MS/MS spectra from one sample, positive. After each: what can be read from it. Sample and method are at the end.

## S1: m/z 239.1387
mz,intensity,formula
84.081,62,C5H10N+
86.097,63,C5H12N+
89.060,55,
120.081,54,C8H10N+
175.124,398,C11H15N2+
221.129,999,C12H17N2O2+
239.140,288,precursor
What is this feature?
Ion C12H19N2O3+, likely [M+H]+ of C12H18N2O3; structure open. (p = 0.82). Retention time: 2.0 min.

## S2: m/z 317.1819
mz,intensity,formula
70.065,320,C4H8N+
75.056,703,C2H7N2O+
81.034,258,C5H5O+
84.045,208,C4H6NO+
84.081,233,C5H10N+
86.097,999,C5H12N+
116.071,266,C5H10NO2+
129.066,242,C5H9N2O2+
136.062,212,
141.066,362,C6H9N2O2+
158.092,365,C6H12N3O2+
169.061,517,C7H9N2O3+
186.087,653,C7H12N3O3+
201.123,228,C9H17N2O3+
What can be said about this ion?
Ion C13H25N4O5+, likely [M+H]+ of C13H24N4O5; structure open. (p = 0.88). Retention time: 0.6 min.

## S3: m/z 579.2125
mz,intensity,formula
69.034,277,C4H5O+
81.034,159,C5H5O+
85.029,392,C4H5O2+
97.028,137,C5H5O2+
111.044,164,C6H7O2+
127.039,688,C6H7O3+
129.055,298,C6H9O3+
136.076,564,
145.050,152,C6H9O4+
147.065,188,C6H11O4+
165.055,703,C9H9O3+
165.075,197,C6H13O5+
182.081,999,
183.086,602,C6H15O6+
Which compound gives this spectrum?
Ion C21H39O18+, likely [M+H]+ of C21H38O18; structure open. (p = 0.93). Retention time: 0.3 min.

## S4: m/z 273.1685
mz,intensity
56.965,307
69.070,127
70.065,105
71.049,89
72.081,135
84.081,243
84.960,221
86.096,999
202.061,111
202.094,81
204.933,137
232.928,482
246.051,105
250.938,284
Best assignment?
By mass alone: 86.096 C5H12N+, 84.081 C5H10N+, 72.081 C4H10N+, 71.049 C4H7O+, 70.065 C4H8N+, 69.070 C5H9+. Commonly read as 86.096 (leucine or isoleucine immonium), 84.081 (lysine or pipecolate immonium), though other structures fit. No formula scored well. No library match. Retention time: 2.4 min.

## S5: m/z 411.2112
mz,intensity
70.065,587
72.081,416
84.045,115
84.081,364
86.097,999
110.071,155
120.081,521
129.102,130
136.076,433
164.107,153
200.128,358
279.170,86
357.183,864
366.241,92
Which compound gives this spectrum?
By mass alone: 164.107 C10H14NO+, 136.076 C8H10NO+, 129.102 C6H13N2O+, 120.081 C8H10N+, 110.071 C5H8N3+, 86.097 C5H12N+, 84.081 C5H10N+, 84.045 C4H6NO+, 72.081 C4H10N+, 70.065 C4H8N+. Commonly read as 136.076 (tyrosine immonium), 120.081 (phenylalanine immonium), 110.071 (histidine immonium), though other structures fit. No formula scored well. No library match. Retention time: 2.5 min.

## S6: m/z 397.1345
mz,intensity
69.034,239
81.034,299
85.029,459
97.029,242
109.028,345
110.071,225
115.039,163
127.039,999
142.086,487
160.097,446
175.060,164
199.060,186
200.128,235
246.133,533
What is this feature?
Ranked ion formulas (unconfirmed): C16H21N4O8+ 0.52. Top candidate: [M+H]+ of C16H20N4O8. Assuming C16H21N4O8+: main product ions: 200.128 C10H18NO3+, 199.060 C9H11O5+, 175.060 C7H11O5+, 160.097 C7H14NO3+, 142.086 C7H12NO2+, 127.039 C6H7O3+, 115.039 C5H7O3+, 110.071 C5H8N3+, 109.028 C6H5O2+, 97.029 C5H5O2+, 85.029 C4H5O2+, 81.034 C5H5O+, 69.034 C4H5O+. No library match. Retention time: 0.4 min.

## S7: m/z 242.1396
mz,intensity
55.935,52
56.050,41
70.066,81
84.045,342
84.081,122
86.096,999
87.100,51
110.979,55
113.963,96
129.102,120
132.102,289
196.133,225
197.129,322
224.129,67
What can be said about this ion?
Mass differences fit CH2O2 to 196.133. By mass alone: 132.102 C6H14NO2+, 86.096 C5H12N+, 84.081 C5H10N+, 84.045 C4H6NO+, 70.066 C4H8N+. Commonly read as 86.096 (leucine or isoleucine immonium), 84.045 (glutamate or glutamine fragment), though other structures fit. No formula scored well. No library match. Retention time: 2.2 min.

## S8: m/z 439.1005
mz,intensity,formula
70.065,131,C4H8N+
84.081,106,C5H10N+
86.096,440,C5H12N+
110.071,87,C5H8N3+
136.076,120,C8H10NO+
225.136,80,
243.088,277,C12H11N4O2+
341.125,177,C17H17N4O4+
396.096,90,C16H19N3O7P+
421.089,301,
435.194,100,
439.100,999,precursor
What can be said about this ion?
[M+H]+ of C17H19N4O8P; best candidate, uncertain: Cc1cc2nc3c(O)nc(=O)nc-3n(CC(O)C(O)C3COP(=O)(O)O3)c2cc1C. Class: Pteridines and derivatives. (p = 0.60). Retention time: 2.2 min.
Structure candidates for C17H19N4O8P [M+H]+, most likely first: Cc1cc2nc3c(O)nc(=O)nc-3n(CC(O)C(O)C3COP(=O)(O)O3)c2cc1C, p=60%; other, p=40%

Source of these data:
Sample origin: Rattus norvegicus
Acquired on: maXis
Material: feces
Method: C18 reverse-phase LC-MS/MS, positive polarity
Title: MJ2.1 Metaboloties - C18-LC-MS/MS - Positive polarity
